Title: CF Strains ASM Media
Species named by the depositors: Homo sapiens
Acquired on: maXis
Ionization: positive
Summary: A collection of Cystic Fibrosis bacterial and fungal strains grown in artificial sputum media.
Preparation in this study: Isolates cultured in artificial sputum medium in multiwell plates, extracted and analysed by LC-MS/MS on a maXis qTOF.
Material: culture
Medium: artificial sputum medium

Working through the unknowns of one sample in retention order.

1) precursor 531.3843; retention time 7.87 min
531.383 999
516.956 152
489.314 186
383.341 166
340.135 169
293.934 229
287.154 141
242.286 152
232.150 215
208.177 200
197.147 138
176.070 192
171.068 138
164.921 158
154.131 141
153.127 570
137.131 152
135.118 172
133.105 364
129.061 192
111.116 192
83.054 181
Low-mass fragments fit 135.118 C10H15+, 111.116 C8H15+.

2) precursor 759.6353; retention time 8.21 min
661.596 105 C38H82N2O4P+
648.602 110 C38H83NO4P+
601.614 99
568.361 103
512.258 105
497.284 101
496.406 114
495.260 97
369.145 126
366.134 108
340.282 112 C20H38NO3+
291.995 135
288.198 199 C18H26NO2+
235.168 124 C15H23O2+
185.079 108
184.074 999 C5H15NO4P+
155.009 151
138.901 116
100.111 118
98.051 108
97.104 134
95.084 110
A weak lead: SM 38:1;O2, C43H87N2O6P, [M+H]+.

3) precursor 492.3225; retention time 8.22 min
489.319 90
450.380 94
421.244 92
419.304 137 C28H39N2O+
419.243 186
364.173 251
363.172 999 C22H23N2O3+
310.321 101
308.117 294
307.365 92
307.150 86
307.112 525
279.130 96
252.049 148
251.045 622
245.111 131
235.095 96
233.039 111
211.769 127
184.077 96 C12H10NO+
175.016 118
139.844 107
Tentative composition C30H42N3O3+. This scan alone may not settle the call.
